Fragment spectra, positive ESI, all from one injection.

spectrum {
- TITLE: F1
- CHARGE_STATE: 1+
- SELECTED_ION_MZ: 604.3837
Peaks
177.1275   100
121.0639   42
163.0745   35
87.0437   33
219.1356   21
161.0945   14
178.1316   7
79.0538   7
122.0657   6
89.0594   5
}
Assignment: [M+NH4]+ of C34H50O8, probably Cc1cc(CCC(=O)OCCOCCOCCOC(=O)CCc2cc(C)c(O)c(C(C)(C)C)c2)cc(C(C)(C)C)c1O. Likely class: Benzene and substituted derivatives. Estimated probability 0.71. Eluted at 7.6 min.
Peak formulas, by exact mass: 79.0538 C6H7+; 87.0437 C4H7O2+; 121.0639 C8H9O+; 163.0745 C10H11O2+; 177.1275 C12H17O+ from *Cc1cc(C)c(O)c(C(C)(C)C)c1
Candidates for C34H50O8 [M+NH4]+, with the chance of each: 0.71 Cc1cc(CCC(=O)OCCOCCOCCOC(=O)CCc2cc(C)c(O)c(C(C)(C)C)c2)cc(C(C)(C)C)c1O; 0.03 Cc1cc(CCC(=O)OCCOCCOCCOC(=O)CCc2cc(C)c(O)c(C(C)(C)C)c2)cc(CC(C)C)c1O; 0.26 not listed

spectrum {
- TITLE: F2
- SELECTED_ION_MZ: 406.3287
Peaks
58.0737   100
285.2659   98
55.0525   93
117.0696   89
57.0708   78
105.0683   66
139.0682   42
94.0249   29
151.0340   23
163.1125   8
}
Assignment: Fragments with one fitting formula: 163.1125 C11H15O+, 117.0696 C9H9+. No formula scored well. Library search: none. Eluted at 7.6 min.

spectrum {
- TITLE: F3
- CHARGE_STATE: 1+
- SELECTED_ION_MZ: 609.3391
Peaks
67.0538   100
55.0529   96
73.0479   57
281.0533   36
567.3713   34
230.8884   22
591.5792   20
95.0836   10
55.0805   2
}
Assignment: Ion formula C34H50NaO8+; adduct and structure open. This ion alone may not settle the call. Eluted at 7.6 min.

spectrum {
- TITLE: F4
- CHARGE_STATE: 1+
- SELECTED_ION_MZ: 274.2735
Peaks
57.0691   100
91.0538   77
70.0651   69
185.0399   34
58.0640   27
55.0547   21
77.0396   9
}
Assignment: Tentatively Lauryldiethanolamine, CCCCCCCCCCCCN(CCO)CCO or a related isomer (C16H35NO2, [M+H]+). Estimated probability 0.56. Eluted at 7.6 min.
Peak formulas, by exact mass: 55.0547 C4H7+; 57.0691 C4H9+; 70.0651 C4H8N+
Candidates, with the chance of each: 0.56 Lauryldiethanolamine, CCCCCCCCCCCCN(CCO)CCO as [M+H]+; 0.09 Ethyl myristate, CCCCCCCCCCCCCC(=O)OCC as [M+NH4]+; 0.35 not listed

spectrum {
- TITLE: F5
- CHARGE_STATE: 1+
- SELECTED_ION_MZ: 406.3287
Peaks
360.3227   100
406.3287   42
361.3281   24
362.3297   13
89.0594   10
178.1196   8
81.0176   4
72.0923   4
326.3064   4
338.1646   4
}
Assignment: Ion formula probably C23H45NNaO3+. This ion alone may not settle the call. Estimated probability 0.82. Eluted at 7.5 min.
Peak formulas, by exact mass: 178.1196 C9H17NNaO+; 360.3227 C22H43NNaO+; 406.3287 C23H45NNaO3+ (precursor)

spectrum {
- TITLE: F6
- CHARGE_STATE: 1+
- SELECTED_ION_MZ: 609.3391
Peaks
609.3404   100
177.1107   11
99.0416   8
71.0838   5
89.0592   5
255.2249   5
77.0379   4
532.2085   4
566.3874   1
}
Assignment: Ion formula probably C34H50NaO8+. This scan alone may not settle the call. Eluted at 7.6 min.

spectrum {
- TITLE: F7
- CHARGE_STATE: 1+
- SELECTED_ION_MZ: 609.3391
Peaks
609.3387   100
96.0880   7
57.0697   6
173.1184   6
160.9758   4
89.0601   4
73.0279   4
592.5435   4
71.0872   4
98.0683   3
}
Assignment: Ion formula probably C34H50NaO8+. This scan alone may not settle the call. Eluted at 7.6 min.

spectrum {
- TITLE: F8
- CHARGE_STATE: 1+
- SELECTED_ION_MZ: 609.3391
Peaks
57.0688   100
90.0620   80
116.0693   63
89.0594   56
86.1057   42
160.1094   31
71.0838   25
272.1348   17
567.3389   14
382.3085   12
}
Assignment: Ion formula probably C34H50NaO8+. This scan alone may not settle the call. Eluted at 7.6 min.

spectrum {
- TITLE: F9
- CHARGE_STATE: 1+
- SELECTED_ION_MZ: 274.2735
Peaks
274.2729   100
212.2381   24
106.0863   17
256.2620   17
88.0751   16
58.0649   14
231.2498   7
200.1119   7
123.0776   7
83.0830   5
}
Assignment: Ion formula C16H36NO2+; adduct and structure open. Estimated probability 0.98. Eluted at 7.6 min.
Peak formulas, by exact mass: 58.0649 C3H8N+; 88.0751 C4H10NO+; 106.0863 C4H12NO2+; 212.2381 C14H30N+; 256.2620 C16H34NO+; 274.2729 C16H36NO2+ (precursor)
Candidates, with the chance of each: 0.30 Palmitic acid, CCCCCCCCCCCCCCCC(=O)O as [M+NH4]+; 0.09 Lauryldiethanolamine, CCCCCCCCCCCCN(CCO)CCO as [M+H]+; 0.61 not listed

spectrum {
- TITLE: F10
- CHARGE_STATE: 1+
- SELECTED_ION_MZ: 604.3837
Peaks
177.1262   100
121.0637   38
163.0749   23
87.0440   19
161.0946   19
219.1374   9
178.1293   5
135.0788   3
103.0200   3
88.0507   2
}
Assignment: Ion formula C34H54NO8+; adduct and structure open. This scan alone may not settle the call. Eluted at 7.6 min.

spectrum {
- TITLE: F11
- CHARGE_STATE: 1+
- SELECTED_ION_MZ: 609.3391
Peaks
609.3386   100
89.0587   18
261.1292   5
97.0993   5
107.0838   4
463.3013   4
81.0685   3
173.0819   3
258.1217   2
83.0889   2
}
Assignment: Ion formula probably C34H50NaO8+. Estimated probability 0.55. Eluted at 7.5 min.
Peak formulas, by exact mass: 258.1217 C14H19NaO3+•; 463.3013 C25H44NaO6+; 609.3386 C34H50NaO8+ (precursor)

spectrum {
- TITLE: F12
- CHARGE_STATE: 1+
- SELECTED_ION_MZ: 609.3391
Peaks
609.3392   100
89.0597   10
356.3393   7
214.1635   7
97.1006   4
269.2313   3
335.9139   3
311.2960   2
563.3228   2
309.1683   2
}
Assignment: Ion formula probably C34H50NaO8+. This scan alone may not settle the call. Estimated probability 0.71. Eluted at 7.6 min.
Peak formulas, by exact mass: 97.1006 C7H13+; 311.2960 C20H39O2+; 609.3392 C34H50NaO8+ (precursor)

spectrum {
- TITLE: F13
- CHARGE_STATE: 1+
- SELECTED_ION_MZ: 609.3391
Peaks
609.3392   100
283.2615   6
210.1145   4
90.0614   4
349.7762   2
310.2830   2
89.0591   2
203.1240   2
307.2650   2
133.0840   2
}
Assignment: Ion formula probably C34H50NaO8+. This scan alone may not settle the call. Eluted at 7.6 min.

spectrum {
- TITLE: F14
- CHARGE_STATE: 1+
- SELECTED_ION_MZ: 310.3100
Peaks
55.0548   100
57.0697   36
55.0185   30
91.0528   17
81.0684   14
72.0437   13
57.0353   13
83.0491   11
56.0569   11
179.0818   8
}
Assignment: A weak lead: FA 20:1 amide, C20H39NO, [M+H]+. Estimated probability 0.68. Eluted at 7.6 min.
Peak formulas, by exact mass: 55.0185 C3H3O+; 55.0548 C4H7+; 57.0697 C4H9+; 72.0437 C3H6NO+; 83.0491 C5H7O+

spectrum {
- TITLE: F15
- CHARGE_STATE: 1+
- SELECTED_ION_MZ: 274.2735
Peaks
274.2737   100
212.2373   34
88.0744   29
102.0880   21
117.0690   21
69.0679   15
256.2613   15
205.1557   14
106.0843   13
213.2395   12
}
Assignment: Tentatively Lauryldiethanolamine, CCCCCCCCCCCCN(CCO)CCO or a related isomer (C16H35NO2, [M+H]+). Eluted at 7.6 min.

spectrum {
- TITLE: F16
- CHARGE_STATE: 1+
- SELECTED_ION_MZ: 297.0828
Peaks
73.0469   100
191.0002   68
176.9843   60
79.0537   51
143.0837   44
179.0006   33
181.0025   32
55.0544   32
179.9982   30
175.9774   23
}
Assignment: Fragments with one fitting formula: 79.0537 C6H7+, 55.0544 C4H7+. No formula scored well. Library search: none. Eluted at 7.7 min.

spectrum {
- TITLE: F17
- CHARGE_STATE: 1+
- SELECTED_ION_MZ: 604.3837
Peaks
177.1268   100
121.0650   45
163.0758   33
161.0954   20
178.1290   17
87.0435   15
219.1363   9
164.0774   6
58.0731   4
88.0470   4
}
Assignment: [M+NH4]+ of C34H50O8, probably Cc1cc(CCC(=O)OCCOCCOCCOC(=O)CCc2cc(C)c(O)c(C(C)(C)C)c2)cc(C(C)(C)C)c1O. Estimated probability 0.71. Eluted at 7.6 min.
Peak formulas, by exact mass: 87.0435 C4H7O2+; 121.0650 C8H9O+; 161.0954 C11H13O+; 163.0758 C10H11O2+; 177.1268 C12H17O+ from *Cc1cc(C)c(O)c(C(C)(C)C)c1
Candidates for C34H50O8 [M+NH4]+, with the chance of each: 0.71 Cc1cc(CCC(=O)OCCOCCOCCOC(=O)CCc2cc(C)c(O)c(C(C)(C)C)c2)cc(C(C)(C)C)c1O; 0.03 Cc1cc(CCC(=O)OCCOCCOCCOC(=O)CCc2cc(C)c(O)c(C(C)(C)C)c2)cc(CC(C)C)c1O; 0.26 not listed

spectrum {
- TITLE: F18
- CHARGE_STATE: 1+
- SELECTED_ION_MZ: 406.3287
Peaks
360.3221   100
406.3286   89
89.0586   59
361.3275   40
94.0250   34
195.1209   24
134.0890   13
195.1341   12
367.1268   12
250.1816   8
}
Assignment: Ion formula probably C23H45NNaO3+. This ion alone may not settle the call. Eluted at 7.5 min.

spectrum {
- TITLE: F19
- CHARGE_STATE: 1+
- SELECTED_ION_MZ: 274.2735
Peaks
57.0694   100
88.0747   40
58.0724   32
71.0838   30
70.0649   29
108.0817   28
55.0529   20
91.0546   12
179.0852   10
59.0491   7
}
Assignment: Ion formula C16H36NO2+; adduct and structure open. This scan alone may not settle the call. Estimated probability 0.97. Eluted at 7.6 min.
Peak formulas, by exact mass: 57.0694 C4H9+; 59.0491 C3H7O+; 70.0649 C4H8N+; 88.0747 C4H10NO+
Candidates, with the chance of each: 0.30 Palmitic acid, CCCCCCCCCCCCCCCC(=O)O as [M+NH4]+; 0.04 Lauryldiethanolamine, CCCCCCCCCCCCN(CCO)CCO as [M+H]+; 0.66 not listed

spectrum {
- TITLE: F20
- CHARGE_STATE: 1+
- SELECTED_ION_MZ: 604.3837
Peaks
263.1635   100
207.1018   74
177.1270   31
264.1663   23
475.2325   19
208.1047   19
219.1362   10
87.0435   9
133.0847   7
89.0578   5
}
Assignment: [M+NH4]+ of C34H50O8, probably Cc1cc(CCC(=O)OCCOCCOCCOC(=O)CCc2cc(C)c(O)c(C(C)(C)C)c2)cc(C(C)(C)C)c1O. Likely class: Benzene and substituted derivatives. Estimated probability 0.73. Eluted at 7.6 min.
Peak formulas, by exact mass: 87.0435 C4H7O2+; 177.1270 C12H17O+ from *Cc1cc(C)c(O)c(C(C)(C)C)c1; 207.1018 C12H15O3+; 263.1635 C16H23O3+ from *CCOC(=O)CCc1cc(C)c(O)c(C(C)(C)C)c1; 475.2325 C26H35O8+
Candidates for C34H50O8 [M+NH4]+, with the chance of each: 0.73 Cc1cc(CCC(=O)OCCOCCOCCOC(=O)CCc2cc(C)c(O)c(C(C)(C)C)c2)cc(C(C)(C)C)c1O; 0.05 Cc1cc(O)c(C(C)(C)C)cc1CCC(=O)OCCOCCOCCOC(=O)CCc1cc(C(C)(C)C)c(O)cc1C; 0.22 not listed

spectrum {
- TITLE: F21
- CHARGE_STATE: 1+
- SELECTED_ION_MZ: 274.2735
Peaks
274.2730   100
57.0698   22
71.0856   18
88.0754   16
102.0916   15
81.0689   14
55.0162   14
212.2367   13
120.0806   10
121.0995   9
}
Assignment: Ion formula C16H36NO2+; adduct and structure open. Estimated probability 0.91. Eluted at 7.6 min.
Peak formulas, by exact mass: 57.0698 C4H9+; 71.0856 C5H11+; 81.0689 C6H9+; 88.0754 C4H10NO+; 102.0916 C5H12NO+; 212.2367 C14H30N+; 274.2730 C16H36NO2+ (precursor)
Candidates, with the chance of each: 0.30 Palmitic acid, CCCCCCCCCCCCCCCC(=O)O as [M+NH4]+; 0.04 Lauryldiethanolamine, CCCCCCCCCCCCN(CCO)CCO as [M+H]+; 0.66 not listed

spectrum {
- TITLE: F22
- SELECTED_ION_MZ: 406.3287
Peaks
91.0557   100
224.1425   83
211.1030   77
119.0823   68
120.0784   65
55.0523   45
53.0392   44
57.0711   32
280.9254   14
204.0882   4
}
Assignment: Ion formula probably C23H45NNaO3+. This ion alone may not settle the call. Eluted at 7.6 min.

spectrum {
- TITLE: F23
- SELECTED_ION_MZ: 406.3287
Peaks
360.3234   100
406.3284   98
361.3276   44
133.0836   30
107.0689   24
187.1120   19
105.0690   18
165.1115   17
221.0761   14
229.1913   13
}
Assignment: Ion formula probably C23H45NNaO3+. This ion alone may not settle the call. Estimated probability 0.81. Eluted at 7.6 min.
Peak formulas, by exact mass: 105.0690 C8H9+; 360.3234 C22H43NNaO+; 406.3284 C23H45NNaO3+ (precursor)

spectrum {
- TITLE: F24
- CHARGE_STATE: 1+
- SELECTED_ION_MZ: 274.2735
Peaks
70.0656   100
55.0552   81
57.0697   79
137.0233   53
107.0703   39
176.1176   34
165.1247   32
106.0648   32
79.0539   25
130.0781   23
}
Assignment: C16H36NO2+; most likely C16H35NO2 as [M+H]+. No structure assigned. Estimated probability 0.85. Eluted at 7.6 min.
Peak formulas, by exact mass: 55.0552 C4H7+; 57.0697 C4H9+; 70.0656 C4H8N+; 79.0539 C6H7+
Candidates, with the chance of each: 0.44 Lauryldiethanolamine, CCCCCCCCCCCCN(CCO)CCO as [M+H]+; 0.05 Ethyl myristate, CCCCCCCCCCCCCC(=O)OCC as [M+NH4]+; 0.51 not listed

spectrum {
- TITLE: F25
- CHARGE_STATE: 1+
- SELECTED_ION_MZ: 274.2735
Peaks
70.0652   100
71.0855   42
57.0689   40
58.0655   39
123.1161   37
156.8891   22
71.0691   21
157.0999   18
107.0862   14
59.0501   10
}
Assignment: Ion formula C16H36NO2+; adduct and structure open. Likely class: Fatty Acyls. Estimated probability 0.99. Eluted at 7.6 min.
Peak formulas, by exact mass: 57.0689 C4H9+; 58.0655 C3H8N+; 59.0501 C3H7O+; 70.0652 C4H8N+; 71.0855 C5H11+; 107.0862 C8H11+; 123.1161 C9H15+
Candidates, with the chance of each: 0.30 Ethyl myristate, CCCCCCCCCCCCCC(=O)OCC as [M+NH4]+; 0.21 Lauryldiethanolamine, CCCCCCCCCCCCN(CCO)CCO as [M+H]+; 0.06 Octyl octanoate, CCCCCCCCOC(=O)CCCCCCC as [M+NH4]+; 0.43 not listed

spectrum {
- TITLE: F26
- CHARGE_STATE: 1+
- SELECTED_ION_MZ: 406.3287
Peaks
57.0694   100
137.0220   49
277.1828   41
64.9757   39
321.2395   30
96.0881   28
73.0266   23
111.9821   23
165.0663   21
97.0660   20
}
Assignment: Fragments with one fitting formula: 57.0694 C4H9+. No formula scored well. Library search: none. Eluted at 7.5 min.

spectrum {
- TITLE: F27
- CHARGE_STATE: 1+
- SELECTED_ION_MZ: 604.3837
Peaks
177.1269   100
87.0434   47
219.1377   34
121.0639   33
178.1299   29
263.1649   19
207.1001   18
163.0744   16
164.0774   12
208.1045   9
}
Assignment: [M+NH4]+ of C34H50O8, probably Cc1cc(CCC(=O)OCCOCCOCCOC(=O)CCc2cc(C)c(O)c(C(C)(C)C)c2)cc(C(C)(C)C)c1O. Likely class: Benzene and substituted derivatives. Estimated probability 0.82. Eluted at 7.6 min.
Peak formulas, by exact mass: 87.0434 C4H7O2+; 121.0639 C8H9O+; 163.0744 C10H11O2+; 177.1269 C12H17O+ from *Cc1cc(C)c(O)c(C(C)(C)C)c1; 219.1377 C14H19O2+ from *C(=O)CCc1cc(C)c(O)c(C(C)(C)C)c1; 263.1649 C16H23O3+ from *CCOC(=O)CCc1cc(C)c(O)c(C(C)(C)C)c1
Candidates for C34H50O8 [M+NH4]+, with the chance of each: 0.82 Cc1cc(CCC(=O)OCCOCCOCCOC(=O)CCc2cc(C)c(O)c(C(C)(C)C)c2)cc(C(C)(C)C)c1O; 0.18 not listed

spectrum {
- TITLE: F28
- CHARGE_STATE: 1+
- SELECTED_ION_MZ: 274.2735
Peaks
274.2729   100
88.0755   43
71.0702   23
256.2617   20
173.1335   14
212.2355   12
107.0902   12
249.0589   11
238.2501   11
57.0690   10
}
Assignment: Ion formula C16H36NO2+; adduct and structure open. Eluted at 7.7 min.

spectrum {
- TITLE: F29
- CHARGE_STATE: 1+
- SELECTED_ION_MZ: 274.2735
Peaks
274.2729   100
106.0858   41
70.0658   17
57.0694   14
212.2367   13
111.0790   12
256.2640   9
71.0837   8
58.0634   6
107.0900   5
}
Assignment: C16H36NO2+; most likely C16H35NO2 as [M+H]+. No structure assigned. Estimated probability 0.83. Eluted at 7.7 min.
Peak formulas, by exact mass: 57.0694 C4H9+; 70.0658 C4H8N+; 106.0858 C4H12NO2+; 212.2367 C14H30N+; 256.2640 C16H34NO+; 274.2729 C16H36NO2+ (precursor)
Candidates, with the chance of each: 0.25 Lauryldiethanolamine, CCCCCCCCCCCCN(CCO)CCO as [M+H]+; 0.06 Palmitic acid, CCCCCCCCCCCCCCCC(=O)O as [M+NH4]+; 0.03 Methyl pentadecanoate, CCCCCCCCCCCCCCC(=O)OC as [M+NH4]+; 0.66 not listed

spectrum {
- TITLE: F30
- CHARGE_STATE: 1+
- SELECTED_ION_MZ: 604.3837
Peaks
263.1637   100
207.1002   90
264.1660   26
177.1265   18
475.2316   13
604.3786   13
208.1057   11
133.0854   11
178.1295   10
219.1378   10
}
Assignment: [M+NH4]+ of C34H50O8, probably Cc1cc(CCC(=O)OCCOCCOCCOC(=O)CCc2cc(C)c(O)c(C(C)(C)C)c2)cc(C(C)(C)C)c1O. Likely class: Benzene and substituted derivatives. Estimated probability 0.73. Eluted at 7.6 min.
Peak formulas, by exact mass: 177.1265 C12H17O+ from *Cc1cc(C)c(O)c(C(C)(C)C)c1; 219.1378 C14H19O2+ from *C(=O)CCc1cc(C)c(O)c(C(C)(C)C)c1; 263.1637 C16H23O3+ from *CCOC(=O)CCc1cc(C)c(O)c(C(C)(C)C)c1; 475.2316 C26H35O8+; 604.3786 C34H54NO8+ (precursor)
Candidates for C34H50O8 [M+NH4]+, with the chance of each: 0.73 Cc1cc(CCC(=O)OCCOCCOCCOC(=O)CCc2cc(C)c(O)c(C(C)(C)C)c2)cc(C(C)(C)C)c1O; 0.05 Cc1cc(O)c(C(C)(C)C)cc1CCC(=O)OCCOCCOCCOC(=O)CCc1cc(C(C)(C)C)c(O)cc1C; 0.22 not listed

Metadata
Source: Tunicata
Acquired on: 6545 Q-TOF LC/MS
Preparation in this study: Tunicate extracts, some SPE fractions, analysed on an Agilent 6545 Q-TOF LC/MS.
Material: tunicate
Method: Agilent 6545 Q-TOF LC/MS
Dataset: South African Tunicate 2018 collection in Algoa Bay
